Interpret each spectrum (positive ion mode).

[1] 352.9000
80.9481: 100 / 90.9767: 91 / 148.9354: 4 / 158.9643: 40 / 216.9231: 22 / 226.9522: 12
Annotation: Reads as inorganic or metal-containing ion. Estimated probability 0.80. Eluted at 0.3 min.

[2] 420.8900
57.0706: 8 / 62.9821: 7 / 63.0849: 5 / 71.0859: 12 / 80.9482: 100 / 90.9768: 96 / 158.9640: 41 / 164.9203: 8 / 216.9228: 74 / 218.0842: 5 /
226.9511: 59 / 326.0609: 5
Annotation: Reads as inorganic or metal-containing ion. Estimated probability 0.80. Eluted at 0.3 min.

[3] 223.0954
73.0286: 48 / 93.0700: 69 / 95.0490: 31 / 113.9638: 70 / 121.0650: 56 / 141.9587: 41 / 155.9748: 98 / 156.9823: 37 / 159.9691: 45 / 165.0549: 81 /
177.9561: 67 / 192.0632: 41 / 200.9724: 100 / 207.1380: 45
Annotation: Likely formula C10H16O4 ([M+Na]+, ion C10H16NaO4+). Much of the strong signal is not assigned to this ion. Eluted at 0.6 min.

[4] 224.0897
58.0656: 21 = C3H8N+ / 73.0287: 33 = C3H5O2+ / 93.0699: 50 = C7H9+ / 113.9639: 24 / 121.0648: 35 = C8H9O+ / 141.9585: 23 / 155.9745: 68 / 156.9826: 18 / 159.9693: 24 / 165.0547: 59 = C9H9O3+ /
177.9565: 31 / 200.9722: 42 / 207.1379: 23 / 224.0900: 100 = precursor
Annotation: Ion formula probably C9H15NNaO4+. This ion alone may not settle the call. Estimated probability 0.87. Eluted at 0.9 min.

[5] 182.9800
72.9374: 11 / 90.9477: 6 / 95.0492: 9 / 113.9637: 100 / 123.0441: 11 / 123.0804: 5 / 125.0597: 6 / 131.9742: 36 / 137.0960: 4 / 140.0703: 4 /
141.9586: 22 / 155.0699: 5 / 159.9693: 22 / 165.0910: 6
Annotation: Likely iron adduct ion: FeC6H9NS+. Estimated probability 0.71. Eluted at 1.0 min.

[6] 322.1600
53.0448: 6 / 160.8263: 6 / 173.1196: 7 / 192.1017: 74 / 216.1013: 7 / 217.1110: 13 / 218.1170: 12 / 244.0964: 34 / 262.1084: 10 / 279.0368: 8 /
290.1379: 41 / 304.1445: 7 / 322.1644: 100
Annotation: No confident match or formula. Eluted at 1.6 min.

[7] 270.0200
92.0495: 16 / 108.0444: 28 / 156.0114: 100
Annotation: Ranked ion formulas (unconfirmed): C12H9NNaO3S+ (score 0.11, explains 93%). Eluted at 2.0 min.

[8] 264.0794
57.0703: 5 = C4H9+ / 68.9366: 6 / 81.0701: 6 = C6H9+ / 87.0442: 7 = C4H7O2+ / 95.0493: 14 = C6H7O+ / 101.0599: 7 = C5H9O2+ / 107.0859: 5 = C8H11+ / 123.0787: 12 = C6H9N3+• / 128.9535: 10 / 135.0025: 8 /
141.0009: 14 = C6H5O2S+ / 226.0332: 6 / 264.0799: 100 = precursor
Annotation: [M+H]+ of C12H13N3O2S; best candidate, uncertain: N-(4,6-dimethylpyrimidin-2-yl)benzenesulfonamide, Cc1cc(C)nc(NS(=O)(=O)c2ccccc2)n1. This scan alone may not settle the call. Estimated probability 0.62. Eluted at 2.4 min.
Candidates for C12H13N3O2S [M+H]+, with the chance of each: N-(4,6-dimethylpyrimidin-2-yl)benzenesulfonamide, Cc1cc(C)nc(NS(=O)(=O)c2ccccc2)n1, p=62%; not listed, p=38%

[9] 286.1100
268.0966: 100 = C16H14NO3+ / 269.0998: 19 / 286.1069: 27 = precursor
Annotation: Likely Coumarin 343, O=C(O)c1cc2cc3c4c(c2oc1=O)CCCN4CCC3 (C16H15NO4, [M+H]+). Estimated probability 0.82. Eluted at 3.6 min.
Candidates for C16H15NO4 [M+H]+, with the chance of each: Coumarin 343, O=C(O)c1cc2cc3c4c(c2oc1=O)CCCN4CCC3, p=82%; not listed, p=18%

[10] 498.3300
59.0497: 15 = C3H7O+ / 87.0442: 100 = C4H7O2+ / 90.9766: 15 / 109.1440: 3 / 158.9645: 4
Annotation: Likely formula C23H44O10 ([M+NH4]+, ion C23H48NO10+). Estimated probability 0.74. Eluted at 3.8 min.
Candidates for C23H44O10 [M+NH4]+, with the chance of each: CC(=O)OCCOCC(C)OCC(C)OCC(C)OCC(C)OCC(C)OCCOC(C)=O (in silico), p=6%; CC(COC(C)COC(C)COC(C)COC(C)COC(C)COC(C)COC=O)OC=O (in silico), p=5%; not listed, p=89%

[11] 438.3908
57.0704: 24 = C4H9+ / 71.0859: 25 = C5H11+ / 73.0287: 19 = C3H5O2+ / 85.1013: 18 = C6H13+ / 89.0598: 100 / 90.9766: 6 / 133.0859: 64 / 151.0968: 7 / 177.1124: 11 / 195.1232: 4 /
239.1489: 54 / 240.1526: 7 / 393.3219: 5 / 421.3533: 5
Annotation: Ion formula probably C27H52NO3+. This spectrum alone may not be enough to confirm it. Estimated probability 0.61. Eluted at 4.8 min.

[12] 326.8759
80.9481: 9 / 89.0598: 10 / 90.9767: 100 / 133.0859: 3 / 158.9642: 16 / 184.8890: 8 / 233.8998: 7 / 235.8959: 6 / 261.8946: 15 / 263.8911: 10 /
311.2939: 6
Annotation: Reads as inorganic or metal-containing ion. Estimated probability 0.80. Eluted at 5.2 min.

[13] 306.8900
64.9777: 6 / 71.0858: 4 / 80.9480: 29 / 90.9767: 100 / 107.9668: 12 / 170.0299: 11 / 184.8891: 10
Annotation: Reads as inorganic or metal-containing ion. Estimated probability 0.80. Eluted at 5.3 min.

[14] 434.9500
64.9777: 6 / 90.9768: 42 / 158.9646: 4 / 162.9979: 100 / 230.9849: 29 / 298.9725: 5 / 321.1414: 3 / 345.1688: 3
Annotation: Reads as inorganic or metal-containing ion. Estimated probability 0.80. Eluted at 6.7 min.

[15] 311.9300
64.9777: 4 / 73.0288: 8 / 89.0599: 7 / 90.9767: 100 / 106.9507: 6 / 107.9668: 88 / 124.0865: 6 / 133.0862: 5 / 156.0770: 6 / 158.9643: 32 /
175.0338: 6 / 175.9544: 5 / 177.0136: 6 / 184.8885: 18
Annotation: Reads as inorganic or metal-containing ion. Estimated probability 0.80. Eluted at 6.9 min.

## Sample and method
Species: Homo sapiens
Acquired on: Q Exactive
Study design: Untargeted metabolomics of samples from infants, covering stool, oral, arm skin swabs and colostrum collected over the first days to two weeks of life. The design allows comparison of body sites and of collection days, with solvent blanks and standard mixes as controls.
Run type: standard
Extract: ethanol-water (9:1)
Method: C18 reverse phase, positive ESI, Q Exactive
